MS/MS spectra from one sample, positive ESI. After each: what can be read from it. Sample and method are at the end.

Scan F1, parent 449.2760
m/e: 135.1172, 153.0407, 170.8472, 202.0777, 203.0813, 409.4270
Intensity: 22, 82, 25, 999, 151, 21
Formula candidates: C23H37N4O5+ 0.32. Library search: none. RT = 8.7 min

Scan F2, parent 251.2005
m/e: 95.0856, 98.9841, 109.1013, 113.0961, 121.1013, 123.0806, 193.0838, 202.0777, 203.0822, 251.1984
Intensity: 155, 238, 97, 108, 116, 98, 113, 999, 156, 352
Likely formula C16H26O2 ([M+H]+, ion C16H27O2+). RT = 8.7 min

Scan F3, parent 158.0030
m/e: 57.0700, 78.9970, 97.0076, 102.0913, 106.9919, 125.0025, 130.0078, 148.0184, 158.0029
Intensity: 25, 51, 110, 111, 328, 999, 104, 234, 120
Neutral losses: CO to 130.0078. No confident formula. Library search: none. RT = 8.7 min

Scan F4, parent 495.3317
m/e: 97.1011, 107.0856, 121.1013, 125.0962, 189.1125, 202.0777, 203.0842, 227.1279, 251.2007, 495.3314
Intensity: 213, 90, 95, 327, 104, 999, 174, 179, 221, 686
Formula candidates: C28H47O7+ 0.84. Under C28H47O7+: main product ions: 251.2007 C16H27O2+, 227.1279 C12H19O4+, 189.1125 C9H17O4+, 125.0962 C8H13O+, 121.1013 C9H13+, 107.0856 C8H11+, 97.1011 C7H13+. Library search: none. RT = 8.7 min

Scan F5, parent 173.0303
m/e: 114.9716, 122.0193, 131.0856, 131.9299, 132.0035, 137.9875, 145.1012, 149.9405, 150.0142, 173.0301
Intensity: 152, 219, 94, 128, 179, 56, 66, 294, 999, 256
No confident formula. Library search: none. RT = 8.7 min

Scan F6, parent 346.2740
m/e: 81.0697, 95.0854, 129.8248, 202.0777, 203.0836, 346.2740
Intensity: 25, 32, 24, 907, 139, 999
Tentative composition C22H36NO2+. Some main peaks are unassigned, so the spectrum may be mixed. RT = 8.7 min

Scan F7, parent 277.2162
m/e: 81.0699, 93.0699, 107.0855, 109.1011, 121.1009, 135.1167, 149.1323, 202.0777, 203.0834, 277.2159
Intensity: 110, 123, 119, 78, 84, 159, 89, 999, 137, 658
Ion formula C18H29O2+; adduct and structure open. RT = 8.6 min

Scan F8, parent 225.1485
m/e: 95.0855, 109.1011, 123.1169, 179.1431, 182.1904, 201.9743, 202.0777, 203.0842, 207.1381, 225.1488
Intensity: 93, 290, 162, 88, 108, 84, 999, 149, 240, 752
Likely formula C13H20O3 ([M+H]+, ion C13H21O3+). RT = 8.7 min

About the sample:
Listed for the study as a whole: Synechococcus, environmental samples
MS platform: Orbitrap Exploris 480
Sample: material: algal extract only; method: Pos mode, MS2, Orbitrap Exploris 480, C18
Dataset: DOM Interlab Ring Trial LCMS - Lab 26
Keywords: LCMS, DOM, Algal, Interlab
Accession: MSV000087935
